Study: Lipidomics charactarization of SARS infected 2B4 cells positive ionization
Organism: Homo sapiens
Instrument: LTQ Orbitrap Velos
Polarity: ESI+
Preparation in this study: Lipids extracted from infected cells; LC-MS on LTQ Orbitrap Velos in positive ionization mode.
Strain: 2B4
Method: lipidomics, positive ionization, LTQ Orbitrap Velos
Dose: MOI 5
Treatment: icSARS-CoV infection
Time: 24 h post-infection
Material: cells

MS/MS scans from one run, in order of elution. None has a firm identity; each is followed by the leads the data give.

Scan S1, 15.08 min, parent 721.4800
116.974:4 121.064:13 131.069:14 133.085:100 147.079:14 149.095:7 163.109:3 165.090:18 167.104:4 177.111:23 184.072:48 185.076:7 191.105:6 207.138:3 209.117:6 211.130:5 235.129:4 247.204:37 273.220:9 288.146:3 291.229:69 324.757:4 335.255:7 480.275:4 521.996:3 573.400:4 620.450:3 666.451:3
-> Fragments with one fitting formula: 149.095 C10H13O+, 133.085 C6H13O3+, 131.069 C6H11O3+, 121.064 C8H9O+. Often a marker: 133.085 (polyethylene glycol unit); isomers are possible.

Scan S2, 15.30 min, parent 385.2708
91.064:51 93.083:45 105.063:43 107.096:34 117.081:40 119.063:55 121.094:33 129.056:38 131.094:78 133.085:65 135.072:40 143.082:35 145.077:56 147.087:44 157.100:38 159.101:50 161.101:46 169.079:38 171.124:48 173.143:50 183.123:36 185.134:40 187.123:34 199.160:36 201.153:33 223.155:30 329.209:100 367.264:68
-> Best ion formula, uncertain: C25H37O3+. Some main peaks are unassigned, so the spectrum may be mixed.

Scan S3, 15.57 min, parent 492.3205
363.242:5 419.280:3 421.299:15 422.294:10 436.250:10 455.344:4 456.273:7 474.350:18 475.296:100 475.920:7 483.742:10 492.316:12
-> Formula candidates: C27H46N3O3S+ (score 0.42, explains 48%).

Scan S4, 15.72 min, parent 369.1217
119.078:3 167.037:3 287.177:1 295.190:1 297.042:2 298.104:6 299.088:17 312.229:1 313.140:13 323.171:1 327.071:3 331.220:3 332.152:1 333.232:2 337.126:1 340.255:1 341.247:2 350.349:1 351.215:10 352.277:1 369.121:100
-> Composition C21H22O4P+; not identified further. This scan alone may not settle the call.

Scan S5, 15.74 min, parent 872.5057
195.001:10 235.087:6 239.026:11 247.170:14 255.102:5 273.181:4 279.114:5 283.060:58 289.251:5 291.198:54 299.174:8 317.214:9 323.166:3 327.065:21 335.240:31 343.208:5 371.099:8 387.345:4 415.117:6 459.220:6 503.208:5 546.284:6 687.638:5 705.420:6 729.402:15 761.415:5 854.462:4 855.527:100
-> Best ion formula, uncertain: C48H74NO13+. This scan alone may not settle the call.

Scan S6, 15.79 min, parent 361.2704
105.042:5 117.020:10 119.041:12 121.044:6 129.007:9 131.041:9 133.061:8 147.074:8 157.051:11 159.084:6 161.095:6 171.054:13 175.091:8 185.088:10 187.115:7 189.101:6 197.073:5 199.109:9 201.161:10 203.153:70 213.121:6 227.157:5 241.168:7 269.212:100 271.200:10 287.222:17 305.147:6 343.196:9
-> Best ion formula, uncertain: C23H37O3+. This scan alone may not settle the call. Some main peaks are unassigned, so the spectrum may be mixed.

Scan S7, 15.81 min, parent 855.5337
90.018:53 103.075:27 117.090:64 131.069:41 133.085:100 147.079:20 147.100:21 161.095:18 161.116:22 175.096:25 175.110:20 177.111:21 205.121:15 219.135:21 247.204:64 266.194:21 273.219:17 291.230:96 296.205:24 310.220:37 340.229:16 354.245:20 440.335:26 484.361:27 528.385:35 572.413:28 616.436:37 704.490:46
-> Fragments with one fitting formula: 161.116 C8H17O3+, 147.100 C7H15O3+, 133.085 C6H13O3+, 131.069 C6H11O3+, 117.090 C6H13O2+, 103.075 C5H11O2+. Often a marker: 133.085 (polyethylene glycol unit); isomers are possible.

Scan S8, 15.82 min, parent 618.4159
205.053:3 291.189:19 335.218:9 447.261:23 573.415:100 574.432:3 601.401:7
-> Composition C32H60NO10+; not identified further. This scan alone may not settle the call. Some main peaks are unassigned, so the spectrum may be mixed.

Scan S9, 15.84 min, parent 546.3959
121.064:39[C8H9O+] 133.085:100 135.080:4[C9H11O+] 147.079:13[C10H11O+] 149.095:10[C10H13O+] 163.110:5[C11H15O+] 165.090:45[C10H13O2+] 177.111:20 191.105:5[C12H15O2+] 209.116:23[C12H17O3+] 247.204:44[C17H27O+] 273.218:4 291.230:76[C19H31O2+] 315.177:4 335.255:4 359.204:3 403.229:11[C20H35O8+ loss of C9H21N]
-> [M+NH4]+ of C29H52O8; a weak lead is CCCCCCCCCc1ccc(OCCOCCOCCOCCOCCOCCOCCO)cc1 or something close to it.
Chance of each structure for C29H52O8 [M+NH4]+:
- CCCCCCCCCc1ccc(OCCOCCOCCOCCOCCOCCOCCO)cc1 (17%)
- CCCCCCC(C)(C)c1ccc(OCCOCCOCCOCCOCCOCCOCCO)cc1 (17%)
- something else (66%)

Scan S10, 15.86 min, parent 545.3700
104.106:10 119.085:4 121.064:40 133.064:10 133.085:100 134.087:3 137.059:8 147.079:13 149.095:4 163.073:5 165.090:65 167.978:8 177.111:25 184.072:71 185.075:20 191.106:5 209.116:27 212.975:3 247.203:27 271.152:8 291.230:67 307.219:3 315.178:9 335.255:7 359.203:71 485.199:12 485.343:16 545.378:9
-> Fragments with one fitting formula: 137.059 C8H9O2+, 133.085 C6H13O3+, 121.064 C8H9O+, 104.106 C5H14NO+. Often a marker: 133.085 (polyethylene glycol unit); isomers are possible.

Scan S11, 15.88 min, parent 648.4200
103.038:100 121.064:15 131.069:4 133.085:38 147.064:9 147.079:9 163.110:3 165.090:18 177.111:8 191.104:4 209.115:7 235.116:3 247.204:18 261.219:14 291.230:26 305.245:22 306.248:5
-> Formula candidates: C40H58NO6+ (score 0.62, explains 97%); C33H63NO9P+ (score 0.13, explains 97%); C32H62N3O8S+ (score 0.11, explains 100%). Under C40H58NO6+: peaks explained: 305.245 C20H33O2+, 291.230 C19H31O2+, 261.219 C18H29O+, 247.204 C17H27O+, 209.115 C12H17O3+, 165.090 C10H13O2+, 147.079 C10H11O+, 147.064 C6H11O4+, 121.064 C8H9O+, 103.038 C4H7O3+.

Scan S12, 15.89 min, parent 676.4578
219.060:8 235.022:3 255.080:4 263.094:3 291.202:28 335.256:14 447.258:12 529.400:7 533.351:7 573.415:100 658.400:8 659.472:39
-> Composition C35H66NO11+; not identified further. This scan alone may not settle the call. Some main peaks are unassigned, so the spectrum may be mixed.

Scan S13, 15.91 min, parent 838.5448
205.049:4[C11H9O4+] 235.134:7 247.169:5 249.065:15 279.087:5 291.173:17[C21H23O+] 293.086:5 299.128:4 305.200:6 335.209:11 652.929:4 653.591:100 695.414:3 778.579:9 803.439:3 820.496:8 821.559:48 822.556:7
-> Best ion formula, uncertain: C42H80NO15+. This scan alone may not settle the call.

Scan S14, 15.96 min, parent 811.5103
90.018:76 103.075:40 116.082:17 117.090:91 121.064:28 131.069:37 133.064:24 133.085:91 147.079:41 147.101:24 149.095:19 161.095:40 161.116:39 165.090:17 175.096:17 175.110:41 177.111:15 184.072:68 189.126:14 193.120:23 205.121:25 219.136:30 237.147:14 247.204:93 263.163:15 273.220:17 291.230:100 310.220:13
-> Fragments with one fitting formula: 161.116 C8H17O3+, 149.095 C10H13O+, 147.101 C7H15O3+, 133.085 C6H13O3+, 131.069 C6H11O3+, 121.064 C8H9O+, 117.090 C6H13O2+, 103.075 C5H11O2+. Often a marker: 133.085 (polyethylene glycol unit); isomers are possible.

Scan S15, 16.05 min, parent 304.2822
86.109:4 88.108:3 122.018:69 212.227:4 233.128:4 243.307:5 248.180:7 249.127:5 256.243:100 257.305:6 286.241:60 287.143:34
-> Composition C17H38NO3+; not identified further. This scan alone may not settle the call.

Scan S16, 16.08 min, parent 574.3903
117.054:7[C5H9O3+] 121.064:42[C8H9O+] 133.085:86[C6H13O3+] 147.079:16[C10H11O+] 149.095:6[C10H13O+] 161.080:4[C7H13O4+] 163.110:4[C11H15O+] 165.090:57[C10H13O2+] 167.105:4 167.978:9 177.111:18[C8H17O4+] 184.072:6 191.105:6[C12H15O2+] 193.121:4 205.105:13[C9H17O5+] 209.116:27[C12H17O3+] 247.204:60[C17H27O+] 273.219:5[C19H29O+] 291.230:100[C19H31O2+] 315.177:4 335.255:6[C21H35O3+] 359.203:3 403.230:18[C20H35O8+ loss of C10H21NO] 463.218:31 485.199:4 528.242:19 529.372:3 574.391:4[precursor]
-> Tentatively CCCCCCCCCc1ccc(OCCOCCOCCOCCOCCOCCOCCC(=O)O)cc1 (C30H52O9, [M+NH4]+).
Chance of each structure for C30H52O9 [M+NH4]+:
- CCCCCCCCCc1ccc(OCCOCCOCCOCCOCCOCCOCCC(=O)O)cc1 (56%)
- CCCCCCCCCc1ccc(OCCOCCOCCOCCOCCOCCOCC(=O)OC)cc1 (4%)
- something else (40%)

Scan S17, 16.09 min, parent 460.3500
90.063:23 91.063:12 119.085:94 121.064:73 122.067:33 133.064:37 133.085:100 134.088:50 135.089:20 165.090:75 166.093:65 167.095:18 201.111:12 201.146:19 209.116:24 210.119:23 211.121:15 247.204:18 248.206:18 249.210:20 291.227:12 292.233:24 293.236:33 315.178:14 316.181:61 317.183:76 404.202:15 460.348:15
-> Formula candidates: C27H46N3O3+ (score 0.74, explains 52%). The first would be C27H45N3O3 as [M+H]+. Under C27H46N3O3+: fragments: 317.183 C18H25N2O3+, 247.204 C17H27O+, 211.121 C14H15N2+, 209.116 C12H17O3+, 201.146 C11H21O3+, 165.090 C10H13O2+, 133.064 C9H9O+, 121.064 C8H9O+, 119.085 C9H11+.

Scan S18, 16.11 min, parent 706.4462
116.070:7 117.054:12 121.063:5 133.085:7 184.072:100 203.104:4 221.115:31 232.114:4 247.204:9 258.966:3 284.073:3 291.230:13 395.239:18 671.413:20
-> Formula candidates: C39H64NO10+ (score 0.73, explains 92%). Under C39H64NO10+: peaks explained: 671.413 C39H59O9+, 395.239 C22H35O6+, 291.230 C19H31O2+, 247.204 C17H27O+, 221.115 C13H17O3+, 121.063 C8H9O+, 117.054 C5H9O3+, 116.070 C5H10NO2+.

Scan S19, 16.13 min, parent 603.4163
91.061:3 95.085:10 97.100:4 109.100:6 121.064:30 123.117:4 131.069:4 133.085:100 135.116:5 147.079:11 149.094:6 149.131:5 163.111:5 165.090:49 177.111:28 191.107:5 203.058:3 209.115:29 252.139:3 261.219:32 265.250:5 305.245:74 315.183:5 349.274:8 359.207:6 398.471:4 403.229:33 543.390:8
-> Fragments with one fitting formula: 135.116 C10H15+, 133.085 C6H13O3+, 121.064 C8H9O+, 109.100 C8H13+, 95.085 C7H11+. Often a marker: 133.085 (polyethylene glycol unit); isomers are possible. Formula candidates: C31H59N2O9+ (score 0.39, explains 85%).
